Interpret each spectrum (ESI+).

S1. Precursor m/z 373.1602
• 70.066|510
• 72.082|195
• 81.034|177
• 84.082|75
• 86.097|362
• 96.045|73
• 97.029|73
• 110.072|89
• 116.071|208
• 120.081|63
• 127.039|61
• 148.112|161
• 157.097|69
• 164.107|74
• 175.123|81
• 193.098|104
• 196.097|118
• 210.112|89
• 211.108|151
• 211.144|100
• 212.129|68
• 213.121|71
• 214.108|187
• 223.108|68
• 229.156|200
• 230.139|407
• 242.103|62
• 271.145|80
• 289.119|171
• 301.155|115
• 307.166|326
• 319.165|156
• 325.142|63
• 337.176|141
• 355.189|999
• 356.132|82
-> Ion formula probably C16H25N2O8+. This ion alone may not settle the call. RT 6.1 min.
Annotated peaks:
  325.142: C15H21N2O6+
  289.119: C15H17N2O4+
  242.103: C11H16NO5+
  230.139: C11H20NO4+
  229.156: C11H21N2O3+
  223.108: C11H15N2O3+
  214.108: C10H16NO4+
  212.129: C11H18NO3+
  211.108: C10H15N2O3+
  210.112: C11H16NO3+
  196.097: C10H14NO3+
  193.098: C10H13N2O2+
  175.123: C11H15N2+
  164.107: C10H14NO+
  157.097: C7H13N2O2+
  148.112: C10H14N+
  127.039: C6H7O3+
  120.081: C8H10N+
  116.071: C5H10NO2+
  97.029: C5H5O2+
  96.045: C5H6NO+
  86.097: C5H12N+
  84.082: C5H10N+
  81.034: C5H5O+
  72.082: C4H10N+
  70.066: C4H8N+

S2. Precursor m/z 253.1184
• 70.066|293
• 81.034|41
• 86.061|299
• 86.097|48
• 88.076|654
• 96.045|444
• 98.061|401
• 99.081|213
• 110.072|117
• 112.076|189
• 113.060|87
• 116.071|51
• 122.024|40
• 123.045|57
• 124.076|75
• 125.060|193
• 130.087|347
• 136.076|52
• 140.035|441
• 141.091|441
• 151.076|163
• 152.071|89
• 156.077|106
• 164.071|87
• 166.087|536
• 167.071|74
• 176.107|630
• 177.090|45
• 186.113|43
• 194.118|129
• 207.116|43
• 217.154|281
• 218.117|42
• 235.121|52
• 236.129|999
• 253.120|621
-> Ion formula probably C12H17N2O4+. RT 6.1 min.
Annotated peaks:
  253.120: C12H17N2O4+ precursor
  194.118: C11H16NO2+
  186.113: C9H16NO3+
  176.107: C11H14NO+
  167.071: C9H11O3+
  166.087: C9H12NO2+
  164.071: C9H10NO2+
  152.071: C8H10NO2+
  151.076: C9H11O2+
  141.091: C8H13O2+
  140.035: C6H6NO3+
  136.076: C8H10NO+
  130.087: C6H12NO2+
  125.060: C7H9O2+
  124.076: C7H10NO+
  123.045: C7H7O2+
  122.024: C6H4NO2+
  116.071: C5H10NO2+
  113.060: C6H9O2+
  112.076: C6H10NO+
  99.081: C6H11O+
  98.061: C5H8NO+
  96.045: C5H6NO+
  88.076: C4H10NO+
  86.097: C5H12N+
  86.061: C4H8NO+
  81.034: C5H5O+
  70.066: C4H8N+

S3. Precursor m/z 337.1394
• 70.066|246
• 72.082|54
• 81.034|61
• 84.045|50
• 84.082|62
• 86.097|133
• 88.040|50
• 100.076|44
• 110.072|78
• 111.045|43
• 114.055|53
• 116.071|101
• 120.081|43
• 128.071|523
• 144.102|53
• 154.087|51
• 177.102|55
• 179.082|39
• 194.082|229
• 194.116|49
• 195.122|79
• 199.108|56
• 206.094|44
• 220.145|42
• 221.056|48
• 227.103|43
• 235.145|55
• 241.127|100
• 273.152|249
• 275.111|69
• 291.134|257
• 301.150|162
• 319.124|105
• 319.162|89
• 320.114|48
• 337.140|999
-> C16H21N2O6+; most likely C16H20N2O6 as [M+H]+. No structure assigned. RT 6.1 min.
Annotated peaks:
  337.140: C16H21N2O6+ precursor
  320.114: C16H18NO6+
  235.145: C13H19N2O2+
  227.103: C10H15N2O4+
  221.056: C10H9N2O4+
  199.108: C9H15N2O3+
  194.082: C10H12NO3+
  179.082: C9H11N2O2+
  177.102: C10H13N2O+
  154.087: C8H12NO2+
  144.102: C7H14NO2+
  128.071: C6H10NO2+
  120.081: C8H10N+
  116.071: C5H10NO2+
  114.055: C5H8NO2+
  111.045: C6H7O2+
  100.076: C5H10NO+
  88.040: C3H6NO2+
  86.097: C5H12N+
  84.082: C5H10N+
  84.045: C4H6NO+
  81.034: C5H5O+
  72.082: C4H10N+
  70.066: C4H8N+

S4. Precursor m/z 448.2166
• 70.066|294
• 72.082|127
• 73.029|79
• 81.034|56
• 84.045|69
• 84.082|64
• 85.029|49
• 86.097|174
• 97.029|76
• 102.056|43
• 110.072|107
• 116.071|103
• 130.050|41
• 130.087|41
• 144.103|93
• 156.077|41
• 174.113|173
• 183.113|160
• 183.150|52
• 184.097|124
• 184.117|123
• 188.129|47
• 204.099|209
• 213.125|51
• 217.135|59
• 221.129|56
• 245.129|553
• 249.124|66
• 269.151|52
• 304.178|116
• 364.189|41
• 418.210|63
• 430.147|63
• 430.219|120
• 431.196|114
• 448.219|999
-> Low-mass fragments fit 156.077 C6H10N3O2+, 144.103 C7H14NO2+, 130.087 C6H12NO2+, 130.050 C5H8NO3+, 116.071 C5H10NO2+, 110.072 C5H8N3+, 102.056 C4H8NO2+, 97.029 C5H5O2+, 86.097 C5H12N+, 85.029 C4H5O2+, 84.082 C5H10N+, 84.045 C4H6NO+, 81.034 C5H5O+, 73.029 C3H5O2+, 72.082 C4H10N+, 70.066 C4H8N+. Possible markers: 110.072 (histidine immonium), 86.097 (leucine or isoleucine immonium), 70.066 (proline immonium). RT 6.2 min.

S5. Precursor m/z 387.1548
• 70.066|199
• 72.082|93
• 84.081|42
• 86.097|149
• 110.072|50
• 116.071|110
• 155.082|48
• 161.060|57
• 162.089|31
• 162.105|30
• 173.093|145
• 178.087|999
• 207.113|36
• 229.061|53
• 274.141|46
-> Low-mass fragments fit 173.093 C7H13N2O3+, 116.071 C5H10NO2+, 110.072 C5H8N3+, 86.097 C5H12N+, 72.082 C4H10N+, 70.066 C4H8N+. Possible markers: 70.066 (proline immonium). RT 6.1 min.

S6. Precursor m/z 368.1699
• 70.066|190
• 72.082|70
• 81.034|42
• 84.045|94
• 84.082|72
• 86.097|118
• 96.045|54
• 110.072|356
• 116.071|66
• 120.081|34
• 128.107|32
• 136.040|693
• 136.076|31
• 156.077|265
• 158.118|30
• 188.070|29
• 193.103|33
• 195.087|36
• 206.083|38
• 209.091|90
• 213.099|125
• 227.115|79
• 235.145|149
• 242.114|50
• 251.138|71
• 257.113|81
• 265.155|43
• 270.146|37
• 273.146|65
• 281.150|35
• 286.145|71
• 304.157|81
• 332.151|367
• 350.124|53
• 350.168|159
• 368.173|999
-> Mass differences fit 2 H2O to 332.151. Low-mass fragments fit 156.077 C6H10N3O2+, 116.071 C5H10NO2+, 110.072 C5H8N3+, 96.045 C5H6NO+, 86.097 C5H12N+, 84.082 C5H10N+, 84.045 C4H6NO+, 81.034 C5H5O+, 72.082 C4H10N+, 70.066 C4H8N+. Possible markers: 110.072 (histidine immonium), 86.097 (leucine or isoleucine immonium), 70.066 (proline immonium). RT 6.1 min.

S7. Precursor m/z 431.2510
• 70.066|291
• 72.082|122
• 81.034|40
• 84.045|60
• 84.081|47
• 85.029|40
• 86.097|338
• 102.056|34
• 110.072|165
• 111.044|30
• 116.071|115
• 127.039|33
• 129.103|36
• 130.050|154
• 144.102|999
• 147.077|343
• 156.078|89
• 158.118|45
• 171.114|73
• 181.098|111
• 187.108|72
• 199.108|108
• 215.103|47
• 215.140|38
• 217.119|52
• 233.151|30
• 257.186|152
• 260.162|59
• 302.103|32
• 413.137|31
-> Low-mass fragments fit 171.114 C8H15N2O2+, 156.078 C6H10N3O2+, 147.077 C5H11N2O3+, 144.102 C7H14NO2+, 130.050 C5H8NO3+, 116.071 C5H10NO2+, 110.072 C5H8N3+, 86.097 C5H12N+, 84.045 C4H6NO+, 72.082 C4H10N+, 70.066 C4H8N+. Possible markers: 110.072 (histidine immonium), 86.097 (leucine or isoleucine immonium), 70.066 (proline immonium). RT 6.1 min.

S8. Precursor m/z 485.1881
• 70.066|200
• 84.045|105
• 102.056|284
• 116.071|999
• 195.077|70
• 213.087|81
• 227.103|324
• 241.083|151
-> Ion formula probably C20H29N4O10+. RT 6.1 min.
Annotated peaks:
  241.083: C10H13N2O5+
  227.103: C10H15N2O4+
  213.087: C9H13N2O4+
  195.077: C9H11N2O3+
  116.071: C5H10NO2+
  102.056: C4H8NO2+
  84.045: C4H6NO+
  70.066: C4H8N+

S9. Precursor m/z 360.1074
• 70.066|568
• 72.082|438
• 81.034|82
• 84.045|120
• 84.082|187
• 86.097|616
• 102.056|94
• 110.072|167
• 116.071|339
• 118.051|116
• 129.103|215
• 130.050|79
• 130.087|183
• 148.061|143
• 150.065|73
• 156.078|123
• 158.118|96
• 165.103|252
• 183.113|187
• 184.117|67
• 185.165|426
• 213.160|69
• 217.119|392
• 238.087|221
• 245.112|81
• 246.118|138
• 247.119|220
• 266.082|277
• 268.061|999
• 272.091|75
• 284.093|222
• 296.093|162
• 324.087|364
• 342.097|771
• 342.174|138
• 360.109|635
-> Ion formula probably C18H18NO7+. This ion alone may not settle the call. RT 6.1 min.
Annotated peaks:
  360.109: C18H18NO7+ precursor
  324.087: C18H14NO5+
  296.093: C17H14NO4+
  284.093: C16H14NO4+
  268.061: C15H10NO4+
  266.082: C16H12NO3+
  238.087: C15H12NO2+
  148.061: C5H10NO4+
  130.087: C6H12NO2+
  130.050: C5H8NO3+
  118.051: C4H8NO3+
  116.071: C5H10NO2+
  102.056: C4H8NO2+
  84.082: C5H10N+
  84.045: C4H6NO+
  81.034: C5H5O+
  72.082: C4H10N+
  70.066: C4H8N+

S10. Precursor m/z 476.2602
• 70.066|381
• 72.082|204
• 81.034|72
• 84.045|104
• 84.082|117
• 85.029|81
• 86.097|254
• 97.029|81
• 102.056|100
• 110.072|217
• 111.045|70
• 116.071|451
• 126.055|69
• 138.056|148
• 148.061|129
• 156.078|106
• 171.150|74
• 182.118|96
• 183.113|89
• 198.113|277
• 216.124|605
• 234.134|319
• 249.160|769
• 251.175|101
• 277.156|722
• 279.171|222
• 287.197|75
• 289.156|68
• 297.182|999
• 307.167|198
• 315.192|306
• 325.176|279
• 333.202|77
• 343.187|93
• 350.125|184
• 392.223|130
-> C21H38N3O9+; most likely C21H37N3O9 as [M+H]+. No structure assigned. This scan alone may not settle the call. RT 6.1 min.
Annotated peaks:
  343.187: C16H27N2O6+
  333.202: C15H29N2O6+
  325.176: C16H25N2O5+
  315.192: C15H27N2O5+
  297.182: C15H25N2O4+
  287.197: C14H27N2O4+
  279.171: C15H23N2O3+
  249.160: C14H21N2O2+
  234.134: C10H20NO5+
  216.124: C10H18NO4+
  198.113: C10H16NO3+
  183.113: C9H15N2O2+
  182.118: C10H16NO2+
  171.150: C9H19N2O+
  156.078: C6H10N3O2+
  148.061: C5H10NO4+
  138.056: C7H8NO2+
  126.055: C6H8NO2+
  116.071: C5H10NO2+
  111.045: C6H7O2+
  110.072: C5H8N3+
  102.056: C4H8NO2+
  97.029: C5H5O2+
  86.097: C5H12N+
  85.029: C4H5O2+
  84.082: C5H10N+
  84.045: C4H6NO+
  81.034: C5H5O+
  72.082: C4H10N+
  70.066: C4H8N+

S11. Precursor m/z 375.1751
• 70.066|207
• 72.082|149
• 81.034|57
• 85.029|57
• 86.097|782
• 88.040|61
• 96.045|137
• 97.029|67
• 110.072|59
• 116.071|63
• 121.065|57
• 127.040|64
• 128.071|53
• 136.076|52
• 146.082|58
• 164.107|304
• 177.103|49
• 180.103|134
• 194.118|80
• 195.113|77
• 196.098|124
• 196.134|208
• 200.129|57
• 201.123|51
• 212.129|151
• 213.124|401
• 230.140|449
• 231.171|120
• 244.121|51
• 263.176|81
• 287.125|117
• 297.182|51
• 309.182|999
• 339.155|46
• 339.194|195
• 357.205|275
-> Ion formula probably C16H27N2O8+. This ion alone may not settle the call. RT 6.1 min.
Annotated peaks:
  297.182: C15H25N2O4+
  287.125: C12H19N2O6+
  263.176: C15H23N2O2+
  231.171: C11H23N2O3+
  230.140: C11H20NO4+
  213.124: C10H17N2O3+
  212.129: C11H18NO3+
  201.123: C9H17N2O3+
  200.129: C10H18NO3+
  196.134: C11H18NO2+
  196.098: C10H14NO3+
  195.113: C10H15N2O2+
  194.118: C11H16NO2+
  180.103: C10H14NO2+
  177.103: C10H13N2O+
  164.107: C10H14NO+
  146.082: C6H12NO3+
  136.076: C8H10NO+
  128.071: C6H10NO2+
  127.040: C6H7O3+
  121.065: C8H9O+
  116.071: C5H10NO2+
  97.029: C5H5O2+
  96.045: C5H6NO+
  88.040: C3H6NO2+
  86.097: C5H12N+
  85.029: C4H5O2+
  81.034: C5H5O+
  72.082: C4H10N+
  70.066: C4H8N+

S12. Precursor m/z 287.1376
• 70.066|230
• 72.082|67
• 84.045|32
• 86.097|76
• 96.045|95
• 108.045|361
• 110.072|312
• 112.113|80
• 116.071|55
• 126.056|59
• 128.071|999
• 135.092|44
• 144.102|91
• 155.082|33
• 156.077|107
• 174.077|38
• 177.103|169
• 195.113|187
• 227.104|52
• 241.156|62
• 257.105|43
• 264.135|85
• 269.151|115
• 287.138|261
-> Ion formula probably C14H20N2NaO3+. The call may need more than this one scan. RT 6.2 min.
Annotated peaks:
  287.138: C14H20N2NaO3+ precursor
  195.113: C10H15N2O2+
  177.103: C10H13N2O+
  144.102: C7H14NO2+
  135.092: C8H11N2+
  128.071: C6H10NO2+
  126.056: C6H8NO2+
  116.071: C5H10NO2+
  112.113: C7H14N+
  108.045: C6H6NO+
  96.045: C5H6NO+
  86.097: C5H12N+
  72.082: C4H10N+
  70.066: C4H8N+

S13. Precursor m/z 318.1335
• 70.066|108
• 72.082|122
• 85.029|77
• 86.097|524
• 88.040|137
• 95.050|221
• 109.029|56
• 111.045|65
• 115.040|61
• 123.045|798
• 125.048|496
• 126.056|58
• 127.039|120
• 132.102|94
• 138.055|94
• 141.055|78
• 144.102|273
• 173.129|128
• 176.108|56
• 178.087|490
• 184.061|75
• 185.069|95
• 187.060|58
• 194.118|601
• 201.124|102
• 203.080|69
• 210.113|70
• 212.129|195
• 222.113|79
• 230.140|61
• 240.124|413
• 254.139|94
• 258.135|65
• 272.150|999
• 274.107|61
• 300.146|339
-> Ion formula probably C17H20NO5+. The call may need more than this one scan. RT 6.2 min.
Chance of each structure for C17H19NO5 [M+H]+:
  CC(C)C(NC(=O)C=CC=Cc1ccc2c(c1)OCO2)C(=O)O (14%)
  CC(CCNC(=O)C=CC=Cc1ccc2c(c1)OCO2)C(=O)O (in silico) (4%)
  something else (82%)
Annotated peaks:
  222.113: C12H16NO3+
  210.113: C11H16NO3+
  194.118: C11H16NO2+
  184.061: C8H10NO4+
  178.087: C10H12NO2+
  176.108: C11H14NO+
  144.102: C7H14NO2+
  141.055: C7H9O3+
  138.055: C7H8NO2+
  132.102: C6H14NO2+
  127.039: C6H7O3+
  126.056: C6H8NO2+
  125.048: C6H7NO2+•
  123.045: C7H7O2+
  115.040: C5H7O3+
  111.045: C6H7O2+
  109.029: C6H5O2+
  95.050: C6H7O+
  88.040: C3H6NO2+
  86.097: C5H12N+
  85.029: C4H5O2+
  72.082: C4H10N+
  70.066: C4H8N+

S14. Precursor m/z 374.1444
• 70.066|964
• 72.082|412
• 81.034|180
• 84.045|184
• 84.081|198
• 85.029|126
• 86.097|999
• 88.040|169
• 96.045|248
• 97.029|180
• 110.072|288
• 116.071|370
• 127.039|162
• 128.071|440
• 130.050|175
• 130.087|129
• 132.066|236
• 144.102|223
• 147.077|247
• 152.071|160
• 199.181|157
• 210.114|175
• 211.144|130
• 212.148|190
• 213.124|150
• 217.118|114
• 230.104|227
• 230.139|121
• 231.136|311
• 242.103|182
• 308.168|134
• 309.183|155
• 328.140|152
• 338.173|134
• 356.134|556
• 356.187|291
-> Mass differences fit CH2O2 to 328.140, C5H8O4 to 242.103. Low-mass fragments fit 147.077 C5H11N2O3+, 144.102 C7H14NO2+, 132.066 C5H10NO3+, 130.087 C6H12NO2+, 130.050 C5H8NO3+, 128.071 C6H10NO2+, 127.039 C6H7O3+, 116.071 C5H10NO2+, 110.072 C5H8N3+, 97.029 C5H5O2+, 96.045 C5H6NO+, 88.040 C3H6NO2+, 86.097 C5H12N+, 85.029 C4H5O2+, 84.081 C5H10N+, 84.045 C4H6NO+, 81.034 C5H5O+, 72.082 C4H10N+, 70.066 C4H8N+. Possible markers: 110.072 (histidine immonium), 86.097 (leucine or isoleucine immonium), 84.081 (lysine or pipecolate immonium). RT 6.2 min.

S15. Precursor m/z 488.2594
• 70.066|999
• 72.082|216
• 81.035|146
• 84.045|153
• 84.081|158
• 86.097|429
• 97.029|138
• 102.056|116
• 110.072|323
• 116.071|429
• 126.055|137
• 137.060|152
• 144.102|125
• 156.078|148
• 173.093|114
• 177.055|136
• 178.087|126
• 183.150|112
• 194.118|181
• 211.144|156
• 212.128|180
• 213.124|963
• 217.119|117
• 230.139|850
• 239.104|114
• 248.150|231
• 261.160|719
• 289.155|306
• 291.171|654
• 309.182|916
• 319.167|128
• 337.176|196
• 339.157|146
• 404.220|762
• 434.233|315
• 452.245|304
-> C22H38N3O9+; most likely C22H37N3O9 as [M+H]+. No structure assigned. This scan alone may not settle the call. RT 6.1 min.
Annotated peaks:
  404.220: C21H30N3O5+
  339.157: C16H23N2O6+
  337.176: C17H25N2O5+
  309.182: C16H25N2O4+
  291.171: C16H23N2O3+
  261.160: C15H21N2O2+
  248.150: C11H22NO5+
  239.104: C11H15N2O4+
  230.139: C11H20NO4+
  217.119: C9H17N2O4+
  213.124: C10H17N2O3+
  194.118: C11H16NO2+
  183.150: C10H19N2O+
  178.087: C10H12NO2+
  177.055: C10H9O3+
  173.093: C7H13N2O3+
  156.078: C6H10N3O2+
  144.102: C7H14NO2+
  137.060: C8H9O2+
  126.055: C6H8NO2+
  116.071: C5H10NO2+
  110.072: C5H8N3+
  102.056: C4H8NO2+
  97.029: C5H5O2+
  86.097: C5H12N+
  84.081: C5H10N+
  84.045: C4H6NO+
  81.035: C5H5O+
  72.082: C4H10N+
  70.066: C4H8N+

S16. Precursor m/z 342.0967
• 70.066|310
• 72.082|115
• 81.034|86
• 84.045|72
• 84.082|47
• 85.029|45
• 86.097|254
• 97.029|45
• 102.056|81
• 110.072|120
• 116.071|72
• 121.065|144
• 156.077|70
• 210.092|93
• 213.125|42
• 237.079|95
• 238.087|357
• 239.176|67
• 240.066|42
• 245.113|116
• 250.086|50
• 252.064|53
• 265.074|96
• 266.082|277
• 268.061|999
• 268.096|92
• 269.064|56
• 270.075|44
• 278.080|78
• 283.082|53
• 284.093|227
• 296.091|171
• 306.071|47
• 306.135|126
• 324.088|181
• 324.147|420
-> C18H16NO6+; most likely C18H15NO6 as [M+H]+. No structure assigned. RT 6.2 min.
Annotated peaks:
  324.088: C18H14NO5+
  284.093: C16H14NO4+
  268.061: C15H10NO4+
  266.082: C16H12NO3+
  250.086: C16H12NO2+
  240.066: C14H10NO3+
  238.087: C15H12NO2+
  210.092: C14H12NO+
  121.065: C8H9O+
  102.056: C4H8NO2+
  97.029: C5H5O2+
  85.029: C4H5O2+
  84.045: C4H6NO+
  81.034: C5H5O+
  70.066: C4H8N+

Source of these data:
Source given for the study: cereal vinegar sediment (food)
Mass spectrometer: Q Exactive HF-X
Material: cereal vinegar sediment
Method: positive mode, HSS T3, Q Exactive HF-X
Extract: 80% methanol
Title: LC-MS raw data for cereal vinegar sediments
